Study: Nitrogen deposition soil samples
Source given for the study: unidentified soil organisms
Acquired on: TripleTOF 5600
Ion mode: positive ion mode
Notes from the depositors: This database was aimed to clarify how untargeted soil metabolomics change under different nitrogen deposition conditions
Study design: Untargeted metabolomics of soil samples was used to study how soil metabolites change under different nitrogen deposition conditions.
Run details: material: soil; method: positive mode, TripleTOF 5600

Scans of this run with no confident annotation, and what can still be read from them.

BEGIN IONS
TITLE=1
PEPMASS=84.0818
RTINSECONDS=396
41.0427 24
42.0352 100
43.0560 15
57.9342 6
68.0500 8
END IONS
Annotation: Mass differences fit C3H6 to 42.0352. By mass alone: 68.0500 C4H6N+. Formula: undetermined. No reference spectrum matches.

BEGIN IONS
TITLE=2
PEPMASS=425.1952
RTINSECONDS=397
225.0981 7
248.0743 15
259.0733 10
263.0969 5
276.0791 35 C18H12O3+•
277.0800 8
290.0850 8
291.0988 59
293.0834 4
307.1008 11
308.1078 17
323.1268 100 C20H19O4+ (loss of C5H10O2)
351.1310 6
425.1953 23 precursor
END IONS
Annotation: C25H29O6+; most likely C25H28O6 as [M+H]+. No structure assigned. This scan alone may not settle the call. Estimated probability 0.79.

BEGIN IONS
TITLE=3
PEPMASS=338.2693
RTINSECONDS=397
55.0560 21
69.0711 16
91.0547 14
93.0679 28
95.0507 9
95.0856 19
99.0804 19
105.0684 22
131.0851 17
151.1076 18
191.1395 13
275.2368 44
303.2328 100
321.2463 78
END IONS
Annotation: Mass differences fit H2O + NH3 to 303.2328. By mass alone: 131.0851 C10H11+, 95.0856 C7H11+, 91.0547 C7H7+. Formula: undetermined. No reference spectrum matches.

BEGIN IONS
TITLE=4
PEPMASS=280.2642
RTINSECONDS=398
55.0556 49
67.0558 63
69.0710 48 C5H9+
79.0554 38 C6H7+
81.0701 100 C6H9+ (loss of C12H25NO)
83.0859 31 C6H11+ (loss of C12H23NO)
91.0544 41 C7H7+ (loss of C11H27NO)
93.0702 32 C7H9+ (loss of C11H25NO)
95.0858 88 C7H11+ (loss of C11H23NO)
109.1005 60 C8H13+ (loss of C10H21NO)
119.0849 27 C9H11+ (loss of C9H23NO)
150.0253 33
245.2275 36 C18H29+ (loss of H2O + NH3)
263.2357 34 C18H31O+ (loss of NH3)
END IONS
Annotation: Tentatively the lipid FA 18:2 amide (C18H33NO, [M+H]+). Estimated probability 0.65.

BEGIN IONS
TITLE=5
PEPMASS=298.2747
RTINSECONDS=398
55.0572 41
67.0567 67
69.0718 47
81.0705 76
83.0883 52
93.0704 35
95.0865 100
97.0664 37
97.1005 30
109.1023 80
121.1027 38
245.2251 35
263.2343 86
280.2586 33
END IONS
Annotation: The ion is C18H36NO2+. This scan alone may not settle the call.

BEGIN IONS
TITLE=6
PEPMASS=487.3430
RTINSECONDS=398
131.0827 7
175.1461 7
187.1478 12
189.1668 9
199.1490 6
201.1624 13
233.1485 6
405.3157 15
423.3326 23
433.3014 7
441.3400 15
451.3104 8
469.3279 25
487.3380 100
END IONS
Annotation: Mass differences fit CH2O2 to 441.3400. Formula: undetermined. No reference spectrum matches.

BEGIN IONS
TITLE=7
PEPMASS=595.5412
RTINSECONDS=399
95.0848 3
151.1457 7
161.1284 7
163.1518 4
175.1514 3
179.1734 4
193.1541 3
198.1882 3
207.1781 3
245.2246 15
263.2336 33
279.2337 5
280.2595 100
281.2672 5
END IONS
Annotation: The ion is C36H71N2O4+. This scan alone may not settle the call. Some main peaks are unassigned, so the spectrum may be mixed.

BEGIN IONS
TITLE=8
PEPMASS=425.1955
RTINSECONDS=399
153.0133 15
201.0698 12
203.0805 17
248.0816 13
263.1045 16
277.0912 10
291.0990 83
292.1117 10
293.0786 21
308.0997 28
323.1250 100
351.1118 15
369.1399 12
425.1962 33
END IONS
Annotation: The ion is C25H29O6+. This scan alone may not settle the call.

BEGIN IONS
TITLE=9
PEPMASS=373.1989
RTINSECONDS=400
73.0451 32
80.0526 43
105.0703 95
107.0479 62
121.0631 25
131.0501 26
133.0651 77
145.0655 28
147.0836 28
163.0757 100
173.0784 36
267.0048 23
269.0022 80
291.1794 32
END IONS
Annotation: Ion formula probably C22H29O5+. This ion alone may not settle the call.

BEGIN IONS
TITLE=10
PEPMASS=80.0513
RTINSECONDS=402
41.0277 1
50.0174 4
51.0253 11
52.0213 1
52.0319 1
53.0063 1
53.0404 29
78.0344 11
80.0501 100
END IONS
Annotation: The ion is C5H6N+.

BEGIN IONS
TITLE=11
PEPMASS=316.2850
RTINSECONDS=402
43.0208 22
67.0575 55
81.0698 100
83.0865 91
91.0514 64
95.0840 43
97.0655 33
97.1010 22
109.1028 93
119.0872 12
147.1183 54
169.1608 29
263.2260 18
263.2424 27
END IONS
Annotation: The ion is C18H38NO3+. This scan alone may not settle the call.

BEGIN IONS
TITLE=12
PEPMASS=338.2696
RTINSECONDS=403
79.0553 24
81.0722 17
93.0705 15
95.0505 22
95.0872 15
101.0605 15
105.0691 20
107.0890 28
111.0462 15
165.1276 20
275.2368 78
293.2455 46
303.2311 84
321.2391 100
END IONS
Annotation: The ion is C20H36NO3+. This scan alone may not settle the call.

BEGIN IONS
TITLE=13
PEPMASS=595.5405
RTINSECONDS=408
95.0862 2
109.1014 3
179.1810 2
245.2271 16 C18H29+
263.2372 23 C18H31O+
280.2633 100 C18H34NO+
296.2584 2
297.2619 5
298.2676 4
END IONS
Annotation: Ion formula probably C36H71N2O4+. Estimated probability 0.65.

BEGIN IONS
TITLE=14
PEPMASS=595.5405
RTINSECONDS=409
95.0864 3
109.1020 2
147.1159 2
245.2262 15 C18H29+
263.2374 24 C18H31O+
279.2302 3
280.2632 100 C18H34NO+
296.2587 4 C18H34NO2+
297.2615 5
298.2671 4
END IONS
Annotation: Ion formula probably C36H71N2O4+. Estimated probability 0.65.

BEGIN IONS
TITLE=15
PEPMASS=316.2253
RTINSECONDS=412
58.0655 7 C3H8N+
60.0472 3
69.0695 7 C5H9+
81.0708 9 C6H9+
145.0630 1 C8H10NaO+ (loss of C10H21NO)
152.0311 1
208.1054 1
215.0328 4
264.2421 4
280.2249 1
281.2769 6
316.2248 100 precursor
END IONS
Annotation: Ion formula probably C18H31NNaO2+. Estimated probability 0.63.
Structure candidates for C18H31NO2 [M+Na]+, most likely first: CCOC(=O)C1CCN(CC=C(C)CCC=C(C)C)CC1 0.46; something else 0.54

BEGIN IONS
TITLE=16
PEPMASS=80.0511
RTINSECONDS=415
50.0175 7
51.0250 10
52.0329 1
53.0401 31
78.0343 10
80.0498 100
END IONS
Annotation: Mass differences fit HCN to 53.0401. By mass alone: 78.0343 C5H4N+. Formula: undetermined. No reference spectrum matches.

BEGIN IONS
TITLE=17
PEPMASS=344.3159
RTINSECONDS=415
55.0597 23
67.0547 42 C5H7+
69.0698 24 C5H9+
81.0701 32 C6H9+
83.0871 52
95.0840 32
97.1012 37 C7H13+
98.9849 20
109.1040 25
119.0832 26
123.1176 100 C9H15+
273.2568 29 C20H33+ (loss of H9NO3)
308.2935 34 C20H38NO+ (loss of 2 H2O)
309.2768 31 C20H37O2+ (loss of H2O + NH3)
END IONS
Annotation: C20H42NO3+; most likely C20H41NO3 as [M+H]+. No structure assigned. Estimated probability 0.72.

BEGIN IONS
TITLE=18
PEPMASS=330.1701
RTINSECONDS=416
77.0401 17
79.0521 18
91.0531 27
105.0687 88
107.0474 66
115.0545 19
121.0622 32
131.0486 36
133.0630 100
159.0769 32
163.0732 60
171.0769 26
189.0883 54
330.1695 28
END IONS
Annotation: Ion formula probably C19H24NO4+. This ion alone may not settle the call. Some main peaks are unassigned, so the spectrum may be mixed.

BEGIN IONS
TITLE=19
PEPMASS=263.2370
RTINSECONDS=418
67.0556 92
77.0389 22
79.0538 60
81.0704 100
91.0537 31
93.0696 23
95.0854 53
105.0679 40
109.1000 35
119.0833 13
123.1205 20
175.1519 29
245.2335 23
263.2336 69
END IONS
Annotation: By mass alone: 95.0854 C7H11+, 93.0696 C7H9+, 91.0537 C7H7+, 81.0704 C6H9+, 79.0538 C6H7+, 77.0389 C6H5+. Formula: undetermined. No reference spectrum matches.

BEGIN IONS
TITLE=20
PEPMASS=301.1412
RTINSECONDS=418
65.0392 4 C5H5+
80.0498 2
89.0635 1
93.0351 7
107.0879 2
121.0280 18 C7H5O2+ (loss of C9H17NaO2)
149.0223 19 C8H5O3+ (loss of C8H17NaO)
245.0743 3
283.3224 4
301.1416 100 precursor
END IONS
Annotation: [M+Na]+ of C16H22O4; a weak lead is Dibutyl phthalate, CCCCOC(=O)c1ccccc1C(=O)OCCCC or something close to it. Likely class: Benzene and substituted derivatives. Estimated probability 0.60.
Structure candidates for C16H22O4 [M+Na]+, most likely first: Dibutyl phthalate, CCCCOC(=O)c1ccccc1C(=O)OCCCC 0.30; Diisobutyl phthalate, CC(C)COC(=O)c1ccccc1C(=O)OCC(C)C 0.10; 2-Methyl butyl propyl phthalate, CCCOC(=O)c1ccccc1C(=O)OCC(C)CC 0.04; Dibutyl terephthalate, CCCCOC(=O)c1ccc(C(=O)OCCCC)cc1 0.03; Butyl isobutyl phthalate, CCCCOC(=O)c1ccccc1C(=O)OCC(C)C 0.03; something else 0.50

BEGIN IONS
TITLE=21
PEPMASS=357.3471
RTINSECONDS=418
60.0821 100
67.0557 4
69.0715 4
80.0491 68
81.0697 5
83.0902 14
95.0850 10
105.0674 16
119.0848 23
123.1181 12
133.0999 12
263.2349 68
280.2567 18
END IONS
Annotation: Ion formula probably C21H45N2O2+. This scan alone may not settle the call.

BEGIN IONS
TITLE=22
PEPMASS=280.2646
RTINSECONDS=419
55.0569 46
67.0562 71
69.0720 55
79.0549 34 C6H7+
81.0711 100
83.0868 38
91.0546 36 C7H7+ (loss of C11H27NO)
95.0863 99 C7H11+ (loss of C11H23NO)
109.1019 45 C8H13+ (loss of C10H21NO)
133.1010 31 C10H13+ (loss of C8H21NO)
149.0235 60
150.0266 53
245.2272 35 C18H29+ (loss of H2O + NH3)
263.2367 31 C18H31O+ (loss of NH3)
END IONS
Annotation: The ion is C18H34NO+. Estimated probability 0.96.

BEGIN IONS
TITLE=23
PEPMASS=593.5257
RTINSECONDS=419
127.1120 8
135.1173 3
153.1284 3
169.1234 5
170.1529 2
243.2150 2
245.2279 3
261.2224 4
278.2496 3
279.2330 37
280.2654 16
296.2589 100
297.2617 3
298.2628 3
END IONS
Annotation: Ranked ion formulas (unconfirmed): C36H69N2O4+ 0.64. If C36H69N2O4+: peaks explained: 296.2589 C18H34NO2+, 280.2654 C18H34NO+, 279.2330 C18H31O2+, 261.2224 C18H29O+, 169.1234 C10H17O2+, 127.1120 C8H15O+. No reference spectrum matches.

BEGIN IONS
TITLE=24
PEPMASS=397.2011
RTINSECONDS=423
83.0511 10
91.0531 17
95.0497 11 C6H7O+
102.1268 14
107.0849 43 C8H11+
119.0855 100 C9H11+
129.0519 8
133.0632 25
135.0796 41 C9H11O+
207.1101 12
263.1262 30 C15H19O4+ (loss of C9H10O)
334.2050 16
361.3014 14
397.2019 15 precursor
END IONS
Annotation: The ion is C24H29O5+. Estimated probability 0.94.
Structure candidates for C24H30O6 [M+H-H2O]+, most likely first: Dimethyldibenzylidene sorbitol, Cc1ccc(C2OC3COC(c4ccc(C)c(C)c4)OC3C(C(O)CO)O2)cc1C 0.21; Cc1ccc(C)c(C2OC3COC(c4cc(C)ccc4C)OC3C(C(O)CO)O2)c1 0.04; something else 0.75

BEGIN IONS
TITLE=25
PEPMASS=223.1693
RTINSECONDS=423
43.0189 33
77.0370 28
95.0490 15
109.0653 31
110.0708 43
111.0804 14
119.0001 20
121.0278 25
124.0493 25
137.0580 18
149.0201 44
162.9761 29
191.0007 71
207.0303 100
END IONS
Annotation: By mass alone: 109.0653 C7H9O+, 43.0189 C2H3O+. Formula: undetermined. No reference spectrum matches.

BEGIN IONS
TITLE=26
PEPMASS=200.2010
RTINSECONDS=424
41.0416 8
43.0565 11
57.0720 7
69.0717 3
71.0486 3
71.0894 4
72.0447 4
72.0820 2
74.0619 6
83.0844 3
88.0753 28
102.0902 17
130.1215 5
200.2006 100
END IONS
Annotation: The ion is C12H26NO+. This scan alone may not settle the call.

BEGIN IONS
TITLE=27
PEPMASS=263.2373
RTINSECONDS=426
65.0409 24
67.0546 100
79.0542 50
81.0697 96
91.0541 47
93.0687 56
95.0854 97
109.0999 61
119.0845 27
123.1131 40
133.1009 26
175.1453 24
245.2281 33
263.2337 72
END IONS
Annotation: Mass differences fit H2O to 245.2281. Ranked ion formulas (unconfirmed): C18H31O+ 0.94. If C18H31O+: assigned ions: 245.2281 C18H29+, 133.1009 C10H13+, 119.0845 C9H11+, 95.0854 C7H11+, 91.0541 C7H7+, 81.0697 C6H9+, 79.0542 C6H7+, 67.0546 C5H7+. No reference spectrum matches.

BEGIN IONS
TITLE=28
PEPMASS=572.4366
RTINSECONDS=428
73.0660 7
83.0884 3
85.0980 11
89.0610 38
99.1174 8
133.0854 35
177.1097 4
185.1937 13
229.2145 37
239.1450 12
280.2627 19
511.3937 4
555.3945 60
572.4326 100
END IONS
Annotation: The ion is C28H62NO10+. This scan alone may not settle the call.

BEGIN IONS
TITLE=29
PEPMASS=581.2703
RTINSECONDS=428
105.0690 10 C8H9+
131.0500 8 C9H7O+
133.0724 4
161.0582 32 C8H10NaO2+
163.0755 21 C10H11O2+
193.0870 100 C11H13O3+
279.2350 9
296.2538 19
581.2709 20 precursor
END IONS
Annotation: [M+Na]+ of C31H42O9; best candidate, uncertain: COc1cc(C(OC)C(COC(=O)CC(C)C)Oc2ccc(C=CCOC(=O)CC(C)C)cc2OC)ccc1O. Likely class: Phenols. Estimated probability 0.51.
Structure candidates for C31H42O9 [M+Na]+, most likely first: COc1cc(C(OC)C(COC(=O)CC(C)C)Oc2ccc(C=CCOC(=O)CC(C)C)cc2OC)ccc1O 0.51; something else 0.49
